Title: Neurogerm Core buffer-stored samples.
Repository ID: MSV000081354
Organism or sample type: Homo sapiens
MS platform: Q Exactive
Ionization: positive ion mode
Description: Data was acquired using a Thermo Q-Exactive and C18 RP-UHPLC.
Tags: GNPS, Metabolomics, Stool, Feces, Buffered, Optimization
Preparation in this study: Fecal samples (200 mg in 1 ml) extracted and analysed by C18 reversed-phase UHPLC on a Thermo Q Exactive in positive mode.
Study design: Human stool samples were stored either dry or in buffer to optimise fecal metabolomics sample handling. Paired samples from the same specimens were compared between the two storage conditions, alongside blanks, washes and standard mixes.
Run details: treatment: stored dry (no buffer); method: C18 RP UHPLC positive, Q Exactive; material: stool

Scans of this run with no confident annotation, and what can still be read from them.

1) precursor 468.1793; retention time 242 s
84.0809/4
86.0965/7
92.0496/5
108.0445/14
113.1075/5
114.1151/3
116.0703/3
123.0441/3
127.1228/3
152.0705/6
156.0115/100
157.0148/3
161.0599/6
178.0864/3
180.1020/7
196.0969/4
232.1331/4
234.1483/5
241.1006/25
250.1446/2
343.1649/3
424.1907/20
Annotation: Neutral losses: CO2 to 424.1907. Candidate ion formulas, none certain: C21H30N3O7S+, score 0.56. Top candidate: [M+H]+ of C21H29N3O7S. Under C21H30N3O7S+: fragments: 424.1907 C20H30N3O5S+, 234.1483 C14H20NO2+, 180.1020 C10H14NO2+, 161.0599 C10H9O2+, 156.0115 C6H6NO2S+, 152.0705 C8H10NO2+, 113.1075 C6H13N2+, 108.0445 C6H6NO+, 92.0496 C6H6N+, 86.0965 C5H12N+, 84.0809 C5H10N+. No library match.

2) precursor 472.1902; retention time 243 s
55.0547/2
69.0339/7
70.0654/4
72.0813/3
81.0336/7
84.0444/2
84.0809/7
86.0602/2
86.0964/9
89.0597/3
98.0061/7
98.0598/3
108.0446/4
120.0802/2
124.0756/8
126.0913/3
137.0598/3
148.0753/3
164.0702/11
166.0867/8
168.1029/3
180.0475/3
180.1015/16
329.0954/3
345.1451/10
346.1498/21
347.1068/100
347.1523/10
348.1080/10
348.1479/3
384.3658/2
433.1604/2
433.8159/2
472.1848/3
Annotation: Small ions: 166.0867 C9H12NO2+, 124.0756 C7H10NO+, 86.0964 C5H12N+, 84.0809 C5H10N+, 81.0336 C5H5O+, 69.0339 C4H5O+. Candidate ion formulas, none certain: C24H30N3O5S+, score 0.33. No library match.

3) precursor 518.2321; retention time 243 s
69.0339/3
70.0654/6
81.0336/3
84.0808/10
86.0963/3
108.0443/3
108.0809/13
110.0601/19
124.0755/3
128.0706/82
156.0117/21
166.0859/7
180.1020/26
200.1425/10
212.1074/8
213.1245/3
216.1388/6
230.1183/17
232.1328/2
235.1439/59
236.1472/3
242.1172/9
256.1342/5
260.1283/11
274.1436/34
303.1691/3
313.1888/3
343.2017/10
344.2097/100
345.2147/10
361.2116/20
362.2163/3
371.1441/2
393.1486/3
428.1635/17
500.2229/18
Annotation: Neutral losses: H2O to 500.2229. Small ions: 128.0706 C6H10NO2+, 110.0601 C6H8NO+, 108.0809 C7H10N+, 84.0808 C5H10N+, 70.0654 C4H8N+. Candidate ion formulas, none certain: C26H36N3O6S+, score 0.29. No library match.

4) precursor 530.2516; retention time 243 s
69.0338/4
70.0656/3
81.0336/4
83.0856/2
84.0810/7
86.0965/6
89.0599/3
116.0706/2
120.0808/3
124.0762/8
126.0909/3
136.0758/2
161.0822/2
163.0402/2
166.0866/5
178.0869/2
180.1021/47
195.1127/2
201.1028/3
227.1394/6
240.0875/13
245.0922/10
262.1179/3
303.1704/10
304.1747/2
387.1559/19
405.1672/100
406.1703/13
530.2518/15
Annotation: Small ions: 124.0762 C7H10NO+, 86.0965 C5H12N+, 84.0810 C5H10N+. Candidate ion formulas, none certain: C24H40N3O8S+, score 0.09. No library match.

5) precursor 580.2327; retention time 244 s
67.0546/7 C5H7+
69.0338/86 C4H5O+
72.0810/3
84.0809/100 C5H10N+
85.0842/2
86.0965/7 C5H12N+
91.0542/3
92.0495/7 C6H6N+
108.0444/17 C6H6NO+
113.0597/28 C6H9O2+
120.0807/5 C8H10N+
129.0547/20 C6H9O3+
129.0695/7 C10H9+
140.0165/23 C6H6NOS+
146.0965/4
147.0652/13 C6H11O4+
156.0115/79 C6H6NO2S+
172.0064/10 C6H6NO3S+
200.1431/3
218.1536/3
236.1647/3
241.1008/6
243.1495/5 C15H19N2O+
257.0955/3
259.1440/21 C15H19N2O2+
260.1515/18 C15H20N2O2+•
261.1587/7 C15H21N2O2+
277.1544/10 C15H21N2O3+
405.2032/3
406.2102/32 C21H30N2O6+•
407.2131/5
416.1640/29 C21H26N3O4S+
417.1676/4
423.2126/7 C21H31N2O7+
424.1897/17 C20H30N3O5S+
447.3457/3
Annotation: Best ion formula, uncertain: C27H38N3O9S+.
Structure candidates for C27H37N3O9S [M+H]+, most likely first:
CC(C)(O)CN(CC(O)C(Cc1ccccc1)NC(=O)OC1COC2OCC(O)C12)S(=O)(=O)c1ccc(N)cc1 (in silico) (0.15)
none of these (0.85)

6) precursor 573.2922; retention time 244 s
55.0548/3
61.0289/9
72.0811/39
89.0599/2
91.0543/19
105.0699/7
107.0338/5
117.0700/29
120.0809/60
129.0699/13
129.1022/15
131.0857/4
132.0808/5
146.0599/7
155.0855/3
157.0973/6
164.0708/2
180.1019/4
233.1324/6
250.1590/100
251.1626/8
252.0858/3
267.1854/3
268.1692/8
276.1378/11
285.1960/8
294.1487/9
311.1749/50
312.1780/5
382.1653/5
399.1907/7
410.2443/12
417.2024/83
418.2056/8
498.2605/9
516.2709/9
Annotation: Small ions: 157.0973 C7H13N2O2+, 132.0808 C9H10N+, 129.1022 C6H13N2O+, 129.0699 C10H9+, 120.0809 C8H10N+, 117.0700 C9H9+, 105.0699 C8H9+, 91.0543 C7H7+, 72.0811 C4H10N+, 61.0289 C2H5O2+. Possible markers: 120.0809 (phenylalanine immonium), 91.0543 (benzyl or tropylium). No confident formula. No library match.

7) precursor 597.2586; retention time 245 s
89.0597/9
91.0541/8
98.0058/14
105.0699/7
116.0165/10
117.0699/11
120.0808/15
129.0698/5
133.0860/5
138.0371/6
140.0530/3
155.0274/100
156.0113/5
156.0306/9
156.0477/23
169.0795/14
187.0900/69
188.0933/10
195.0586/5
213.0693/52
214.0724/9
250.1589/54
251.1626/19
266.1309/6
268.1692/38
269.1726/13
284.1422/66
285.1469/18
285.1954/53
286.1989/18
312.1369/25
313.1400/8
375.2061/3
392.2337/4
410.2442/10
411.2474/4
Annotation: Small ions: 129.0698 C10H9+, 120.0808 C8H10N+, 117.0699 C9H9+, 105.0699 C8H9+, 91.0541 C7H7+, 89.0597 C4H9O2+. Possible markers: 120.0808 (phenylalanine immonium). No confident formula. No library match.

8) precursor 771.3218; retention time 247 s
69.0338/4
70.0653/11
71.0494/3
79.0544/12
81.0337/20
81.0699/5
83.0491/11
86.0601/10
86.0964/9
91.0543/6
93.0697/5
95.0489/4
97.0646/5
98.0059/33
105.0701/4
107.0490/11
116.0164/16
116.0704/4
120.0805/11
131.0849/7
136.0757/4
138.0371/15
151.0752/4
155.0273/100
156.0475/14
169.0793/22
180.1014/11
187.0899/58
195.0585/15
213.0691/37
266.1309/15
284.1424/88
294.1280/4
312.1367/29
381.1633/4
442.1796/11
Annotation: Small ions: 131.0849 C10H11+, 120.0805 C8H10N+, 91.0543 C7H7+, 86.0964 C5H12N+, 86.0601 C4H8NO+, 83.0491 C5H7O+, 81.0699 C6H9+, 81.0337 C5H5O+, 79.0544 C6H7+, 70.0653 C4H8N+. No confident formula. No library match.

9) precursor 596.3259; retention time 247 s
91.0542/6 C7H7+
98.0058/14 C4H4NS+
105.0699/5 C8H9+
116.0164/5 C4H6NOS+
117.0698/8 C9H9+
120.0807/14 C8H10N+
129.0697/3
138.0371/6 C7H8NS+
140.0526/3
143.0811/2
155.0273/100 C6H7N2OS+
156.0304/2
156.0477/11 C7H10NOS+
169.0793/14 C8H13N2S+
187.0899/64 C8H15N2OS+
188.0931/3
195.0586/5 C9H11N2OS+
213.0691/46
214.0727/3
250.1588/56
251.1634/4
266.1315/7 C13H20N3OS+
268.1692/44
269.1723/4
276.1375/2
284.1421/87
285.1497/6 C18H21O3+
285.1955/80 C18H25N2O+
286.1988/8
312.1367/40
313.1396/4
375.2062/5
392.2333/8
410.2436/16 C24H32N3O3+
411.2473/2
596.3267/4 precursor
Annotation: Tentatively CC(C)C(NC(=O)N(C)Cc1csc(C(C)(C)O)n1)C(=O)NC(Cc1ccccc1)CC(O)C(N)Cc1ccccc1 (C32H45N5O4S, [M+H]+). Class: Carboxylic acids and derivatives.
Structure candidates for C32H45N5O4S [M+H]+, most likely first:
CC(C)C(NC(=O)N(C)Cc1csc(C(C)(C)O)n1)C(=O)NC(Cc1ccccc1)CC(O)C(N)Cc1ccccc1 (0.56)
CC(C)C1=NC(CN(C)C(=O)NC(C(=O)NC(Cc2ccccc2)CC(O)C(N)Cc2ccccc2)C(C)C)=CS1=O (0.04)
CC(C)c1scc(CN(C)C(=O)NC(C(=O)NC(Cc2ccccc2)CC(O)C(N)Cc2ccccc2)C(C)C)[n+]1[O-] (0.03)
none of these (0.37)

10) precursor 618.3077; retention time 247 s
151.0299/6
209.0721/13 C8H14N2NaOS+
248.0825/3
395.1497/2
415.2000/2
432.2258/82 C24H31N3NaO3+
433.2291/11
560.2668/83
561.2708/13
618.3090/100 precursor
Annotation: Tentatively CC(C)C(NC(=O)N(C)Cc1csc(C(C)(C)O)n1)C(=O)NC(Cc1ccccc1)CC(O)C(N)Cc1ccccc1 or a related isomer (C32H45N5O4S, [M+Na]+).
Structure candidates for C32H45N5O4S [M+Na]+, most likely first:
CC(C)C(NC(=O)N(C)Cc1csc(C(C)(C)O)n1)C(=O)NC(Cc1ccccc1)CC(O)C(N)Cc1ccccc1 (0.27)
none of these (0.73)

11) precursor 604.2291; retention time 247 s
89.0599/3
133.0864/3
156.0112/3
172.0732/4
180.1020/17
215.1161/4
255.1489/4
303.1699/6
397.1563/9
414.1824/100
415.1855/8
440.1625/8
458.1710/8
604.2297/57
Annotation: Best ion formula, uncertain: C30H36NO12+. What was isolated is the M+2 isotope of that ion.

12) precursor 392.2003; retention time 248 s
57.0704/5 C4H9+
71.0858/6 C5H11+
86.0965/3
92.0494/6 C6H6N+
108.0444/11 C6H6NO+
113.1073/5 C6H13N2+
120.0808/10 C8H10N+
129.0698/4
146.0965/6 C10H12N+
149.0234/40 C8H5O3+
150.0268/7
156.0114/100 C6H6NO2S+
157.0150/3
164.1071/5 C10H14NO+
167.0338/4
200.1434/3
202.1590/5 C14H20N+
241.1005/22 C11H17N2O2S+
392.2003/23 precursor
Annotation: Tentatively CC(C)CN(CC(O)C(N)Cc1ccccc1)S(=O)(=O)c1ccc(N)cc1 or a related isomer (C20H29N3O3S, [M+H]+). Class: Benzene and substituted derivatives.
Structure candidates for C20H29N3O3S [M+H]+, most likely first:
CC(C)CN(CC(O)C(N)Cc1ccccc1)S(=O)(=O)c1ccc(N)cc1 (0.49)
none of these (0.51)

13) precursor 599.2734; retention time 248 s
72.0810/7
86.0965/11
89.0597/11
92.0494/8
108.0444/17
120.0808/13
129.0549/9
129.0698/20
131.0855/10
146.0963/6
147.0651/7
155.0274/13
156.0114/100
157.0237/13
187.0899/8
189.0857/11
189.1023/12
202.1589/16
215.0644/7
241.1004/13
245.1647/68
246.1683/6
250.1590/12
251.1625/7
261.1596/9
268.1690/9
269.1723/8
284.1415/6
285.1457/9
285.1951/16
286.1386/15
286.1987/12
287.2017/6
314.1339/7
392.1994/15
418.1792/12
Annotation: Small ions: 146.0963 C10H12N+, 131.0855 C10H11+, 129.0698 C10H9+, 129.0549 C6H9O3+, 120.0808 C8H10N+, 108.0444 C6H6NO+, 92.0494 C6H6N+, 89.0597 C4H9O2+, 86.0965 C5H12N+, 72.0810 C4H10N+. No confident formula. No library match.

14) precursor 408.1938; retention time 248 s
55.0547/3
56.0500/3
72.0810/5 C4H10N+
84.0809/74 C5H10N+
91.0542/4 C7H7+
92.0494/6 C6H6N+
98.0060/4
108.0443/14 C6H6NO+
116.0708/4 C5H10NO2+
120.0808/31 C8H10N+
126.0914/4
129.0700/14 C10H9+
129.1021/8 C6H13N2O+
130.1103/6
143.1177/4 C7H15N2O+
144.1023/4 C7H14NO2+
146.0964/18 C10H12N+
156.0114/100 C6H6NO2S+
157.0152/3
158.0965/4
164.1070/15 C10H14NO+
172.0063/4 C6H6NO3S+
176.1073/5 C11H14NO+
199.0535/50
200.1429/5 C14H18N+
217.1462/24 C14H19NO+•
218.1541/12 C14H20NO+
227.0849/3
234.1483/3
253.1920/4 C14H25N2O2+
257.0953/21 C11H17N2O3S+
269.0953/3
353.2488/4
373.1581/3
390.1846/14 C20H28N3O3S+ (H2O lost)
408.1950/98 precursor
Annotation: Tentatively CC(C)(O)CN(CC(O)C(N)Cc1ccccc1)S(=O)(=O)c1ccc(N)cc1 or a related isomer (C20H29N3O4S, [M+H]+).
Structure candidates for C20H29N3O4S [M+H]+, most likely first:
CC(C)(O)CN(CC(O)C(N)Cc1ccccc1)S(=O)(=O)c1ccc(N)cc1 (0.23)
CC(CO)CN(CC(O)C(N)Cc1ccccc1)S(=O)(=O)c1ccc(N)cc1 (in silico) (0.08)
none of these (0.69)

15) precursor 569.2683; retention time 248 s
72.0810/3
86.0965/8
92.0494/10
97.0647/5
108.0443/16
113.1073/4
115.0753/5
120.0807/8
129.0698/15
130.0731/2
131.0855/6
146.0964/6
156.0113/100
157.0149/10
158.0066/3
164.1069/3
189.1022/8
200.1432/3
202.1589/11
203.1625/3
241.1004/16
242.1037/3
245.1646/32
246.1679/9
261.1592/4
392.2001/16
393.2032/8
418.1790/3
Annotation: Neutral losses: C12H20O10 to 245.1646. Small ions: 146.0964 C10H12N+, 131.0855 C10H11+, 129.0698 C10H9+, 120.0807 C8H10N+, 115.0753 C6H11O2+, 108.0443 C6H6NO+, 97.0647 C6H9O+, 92.0494 C6H6N+, 86.0965 C5H12N+. No confident formula. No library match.
